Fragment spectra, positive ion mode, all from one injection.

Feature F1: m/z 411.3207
strong (>30%): 89.0598 129.0661 [C5H9N2O2+] 130.0502 [C5H8NO3+] 147.0767 [C5H11N2O3+] 183.0419
medium (5-30%): 57.0704 [C4H9+] 71.0859 [C5H11+] 75.0451 [C3H7O2+] 83.0606 [C4H7N2+] 84.0445 [C4H6NO+] 85.0286 [C4H5O2+] 85.1013 [C6H13+] 95.0855 [C7H11+] 98.9843 113.0000 133.0864 155.0105 285.2417 [C17H33O3+]
Result: Tentatively the lipid FA 18:1 amide of glutamine (C23H42N2O4, [M+H]+). tR 328 s.

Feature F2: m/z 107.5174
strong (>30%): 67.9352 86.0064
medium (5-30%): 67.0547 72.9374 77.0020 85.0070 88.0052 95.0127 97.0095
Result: Unknown. tR 504 s.

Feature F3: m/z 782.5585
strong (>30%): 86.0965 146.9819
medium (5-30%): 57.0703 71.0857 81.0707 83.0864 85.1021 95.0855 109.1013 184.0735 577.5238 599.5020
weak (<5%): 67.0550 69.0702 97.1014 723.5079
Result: Small ions: 109.1013 C8H13+, 95.0855 C7H11+, 86.0965 C5H12N+, 85.1021 C6H13+, 83.0864 C6H11+, 81.0707 C6H9+, 71.0857 C5H11+, 57.0703 C4H9+. tR 358 s.

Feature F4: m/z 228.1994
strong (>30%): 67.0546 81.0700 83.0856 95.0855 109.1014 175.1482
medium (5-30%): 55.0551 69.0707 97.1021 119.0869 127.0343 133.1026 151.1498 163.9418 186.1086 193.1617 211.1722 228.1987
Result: No confident match or formula. tR 240 s.

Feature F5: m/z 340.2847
strong (>30%): 60.0449 [C2H6NO+] 85.0761 168.1773 198.1492 [C11H20NO2+] 298.2736 [C18H36NO2+] 340.2847 [C20H38NO3+ (precursor)]
medium (5-30%): 57.0704 [C4H9+] 69.0702 [C5H9+] 70.0654 [C4H8N+] 71.0858 [C5H11+] 81.0708 [C6H9+] 83.0865 [C6H11+] 95.0856 [C7H11+] 97.1024 [C7H13+] 99.0078 [C4H3O3+] 109.1014 [C8H13+] 193.1227 280.2628 [C18H34NO+]
Result: Tentative composition C20H38NO3+. tR 353 s.

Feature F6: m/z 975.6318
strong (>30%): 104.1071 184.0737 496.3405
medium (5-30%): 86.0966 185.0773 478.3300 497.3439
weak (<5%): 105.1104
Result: Small ions: 104.1071 C5H14NO+, 86.0966 C5H12N+. tR 314 s.

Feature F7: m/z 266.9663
strong (>30%): 137.0461 140.9950 [C2H6O5P+] 168.9897 [C3H6O6P+]
medium (5-30%): 98.9842 [H4O4P+] 142.0266
Result: [M+H]+ of C3H8O10P2, probably 2,3-Bisphosphoglyceric acid, O=C(O)C(COP(=O)(O)O)OP(=O)(O)O. Class: Organic phosphonic acids and derivatives. tR 43 s.
Chance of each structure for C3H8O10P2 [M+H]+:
  2,3-Bisphosphoglyceric acid, O=C(O)C(COP(=O)(O)O)OP(=O)(O)O (0.74)
  1,3-Bisphosphoglyceric acid, O=C(OP(=O)(O)O)C(O)COP(=O)(O)O (0.09)
  (1,2-dihydroxy-3-oxo-3-phosphonooxypropyl)phosphonic acid, O=C(OP(=O)(O)O)C(O)C(O)P(=O)(O)O (0.03)
  none of these (0.14)

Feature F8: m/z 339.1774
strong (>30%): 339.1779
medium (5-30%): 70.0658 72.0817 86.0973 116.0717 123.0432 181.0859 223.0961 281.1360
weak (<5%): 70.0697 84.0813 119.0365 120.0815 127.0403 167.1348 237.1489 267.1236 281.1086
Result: Small ions: 120.0815 C8H10N+, 116.0717 C5H10NO2+, 86.0973 C5H12N+, 84.0813 C5H10N+, 72.0817 C4H10N+, 70.0658 C4H8N+. tR 144 s.

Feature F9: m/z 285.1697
strong (>30%): 101.0599 [C5H9O2+] 123.0806 [C8H11O+]
medium (5-30%): 66.8964 91.9277 109.0591 109.0661 [C7H9O+] 121.1027 127.0767 [C7H11O2+] 144.0162 169.0881
Result: Tentative composition C15H25O5+. tR 161 s.

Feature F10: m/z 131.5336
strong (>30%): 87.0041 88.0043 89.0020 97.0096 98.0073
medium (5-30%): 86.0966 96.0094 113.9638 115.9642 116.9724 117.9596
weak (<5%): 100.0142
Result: Not annotated. tR 318 s.

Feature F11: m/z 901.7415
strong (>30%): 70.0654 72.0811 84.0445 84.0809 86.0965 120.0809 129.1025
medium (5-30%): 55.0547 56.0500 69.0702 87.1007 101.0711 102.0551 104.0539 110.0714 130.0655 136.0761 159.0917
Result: Small ions: 159.0917 C10H11N2+, 130.0655 C9H8N+, 120.0809 C8H10N+, 102.0551 C4H8NO2+, 101.0711 C4H9N2O+, 86.0965 C5H12N+, 84.0809 C5H10N+, 84.0445 C4H6NO+, 72.0811 C4H10N+, 70.0654 C4H8N+, 69.0702 C5H9+, 56.0500 C3H6N+, 55.0547 C4H7+. tR 255 s.

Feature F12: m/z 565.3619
strong (>30%): 565.3646 [C29H54N2NaO5S+ (precursor)]
medium (5-30%): 85.0762 [C4H9N2+] 89.0602 103.0877 [C4H11N2O+] 104.1071 [C5H14NO+] 264.2721 282.2794 [C18H36NO+] 309.3294 310.3153 435.3102
weak (<5%): 59.0614 [C2H7N2+] 86.0971 [C5H12N+] 87.0925 [C4H11N2+] 95.0861 [C7H11+] 151.0995 [C9H13NO+•] 281.2980 311.3172 507.2563
Result: Tentative composition C29H54N2NaO5S+. This ion alone may not settle the call. tR 348 s.

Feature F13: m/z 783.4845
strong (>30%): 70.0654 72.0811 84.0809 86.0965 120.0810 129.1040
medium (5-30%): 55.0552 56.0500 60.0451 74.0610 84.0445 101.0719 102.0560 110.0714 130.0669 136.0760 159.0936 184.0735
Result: Small ions: 120.0810 C8H10N+, 102.0560 C4H8NO2+, 101.0719 C4H9N2O+, 86.0965 C5H12N+, 84.0809 C5H10N+, 84.0445 C4H6NO+, 74.0610 C3H8NO+, 72.0811 C4H10N+, 70.0654 C4H8N+, 60.0451 C2H6NO+, 56.0500 C3H6N+, 55.0552 C4H7+. tR 273 s.

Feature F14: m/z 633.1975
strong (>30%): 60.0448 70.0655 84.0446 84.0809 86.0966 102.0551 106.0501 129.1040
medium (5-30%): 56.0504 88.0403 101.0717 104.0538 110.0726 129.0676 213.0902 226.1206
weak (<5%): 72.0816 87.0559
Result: Small ions: 106.0501 C3H8NO3+, 102.0551 C4H8NO2+, 101.0717 C4H9N2O+, 88.0403 C3H6NO2+, 86.0966 C5H12N+, 84.0809 C5H10N+, 84.0446 C4H6NO+, 70.0655 C4H8N+, 60.0448 C2H6NO+, 56.0504 C3H6N+. tR 132 s.

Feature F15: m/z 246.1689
strong (>30%): 85.0286 [C4H5O2+] 86.0965 [C5H12N+] 124.0873 146.1177 [C7H16NO2+] 183.1044
medium (5-30%): 69.0707 [C5H9+] 70.0659 [C4H8N+] 72.0815 [C4H10N+] 74.0608 [C3H8NO+] 84.0814 [C5H10N+] 100.0764 [C5H10NO+] 120.0821 [C8H10N+] 123.0818 [C8H11O+] 147.1147 187.0979 [C9H15O4+] 220.9090 224.9296 246.1726 [C12H24NO4+ (precursor)]
Result: Tentative composition C12H24NO4+. Class: Carboxylic acids and derivatives. tR 114 s.

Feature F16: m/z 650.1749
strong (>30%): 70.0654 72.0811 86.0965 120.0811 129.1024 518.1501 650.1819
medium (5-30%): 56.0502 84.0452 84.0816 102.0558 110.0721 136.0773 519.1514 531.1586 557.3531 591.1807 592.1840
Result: Small ions: 120.0811 C8H10N+, 102.0558 C4H8NO2+, 86.0965 C5H12N+, 84.0816 C5H10N+, 84.0452 C4H6NO+, 72.0811 C4H10N+, 70.0654 C4H8N+, 56.0502 C3H6N+. tR 213 s.

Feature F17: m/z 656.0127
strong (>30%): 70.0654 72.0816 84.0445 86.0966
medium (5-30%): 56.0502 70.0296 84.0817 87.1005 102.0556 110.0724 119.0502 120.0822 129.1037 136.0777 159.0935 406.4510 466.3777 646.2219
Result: Small ions: 102.0556 C4H8NO2+, 86.0966 C5H12N+, 84.0817 C5H10N+, 84.0445 C4H6NO+, 72.0816 C4H10N+, 70.0654 C4H8N+, 70.0296 C3H4NO+, 56.0502 C3H6N+. tR 260 s.

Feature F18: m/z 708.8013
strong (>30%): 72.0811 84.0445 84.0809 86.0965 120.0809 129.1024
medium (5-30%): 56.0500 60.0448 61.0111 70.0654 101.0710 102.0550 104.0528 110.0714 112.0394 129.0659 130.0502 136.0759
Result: Small ions: 130.0502 C5H8NO3+, 120.0809 C8H10N+, 112.0394 C5H6NO2+, 102.0550 C4H8NO2+, 101.0710 C4H9N2O+, 86.0965 C5H12N+, 84.0809 C5H10N+, 84.0445 C4H6NO+, 72.0811 C4H10N+, 70.0654 C4H8N+, 60.0448 C2H6NO+, 56.0500 C3H6N+. tR 188 s.

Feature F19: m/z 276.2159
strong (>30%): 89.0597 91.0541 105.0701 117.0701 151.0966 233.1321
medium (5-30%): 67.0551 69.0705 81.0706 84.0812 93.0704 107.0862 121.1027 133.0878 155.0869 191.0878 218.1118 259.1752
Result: Small ions: 89.0597 C4H9O2+, 84.0812 C5H10N+, 69.0705 C5H9+, 67.0551 C5H7+. tR 248 s.

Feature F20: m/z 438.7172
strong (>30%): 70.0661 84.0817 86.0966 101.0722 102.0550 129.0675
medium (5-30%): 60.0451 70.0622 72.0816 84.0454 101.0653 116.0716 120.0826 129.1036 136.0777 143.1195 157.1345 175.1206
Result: Small ions: 157.1345 C8H17N2O+, 129.1036 C6H13N2O+, 116.0716 C5H10NO2+, 102.0550 C4H8NO2+, 101.0722 C4H9N2O+, 86.0966 C5H12N+, 84.0817 C5H10N+, 84.0454 C4H6NO+, 72.0816 C4H10N+, 70.0661 C4H8N+, 60.0451 C2H6NO+. tR 127 s.

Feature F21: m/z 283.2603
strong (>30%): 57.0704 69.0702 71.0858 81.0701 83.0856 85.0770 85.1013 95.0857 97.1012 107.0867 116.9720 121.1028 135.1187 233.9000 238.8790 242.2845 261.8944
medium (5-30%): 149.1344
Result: The ion is C18H35O2+. tR 383 s.

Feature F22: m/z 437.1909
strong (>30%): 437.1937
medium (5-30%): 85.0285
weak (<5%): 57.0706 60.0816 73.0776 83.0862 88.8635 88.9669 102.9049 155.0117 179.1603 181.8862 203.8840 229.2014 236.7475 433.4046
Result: Small ions: 85.0285 C4H5O2+, 83.0862 C6H11+, 60.0816 C3H10N+, 57.0706 C4H9+. tR 284 s.

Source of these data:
Source: Mus musculus
MS platform: Q-Exactive
Preparation in this study: Small molecules extracted from frozen mesenteric lymph nodes; analysed on a Q-Exactive mass spectrometer.
This injection: material: mesenteric lymph node; medium: high-fat diet; time: 6 weeks; latitude and longitude as deposited: 32.84 N, 117.26 W; treatment: IHH exposure in chamber; genotype: LDLR knockout
Data set: Mouse Mesenteric Lymph Node Metabolites
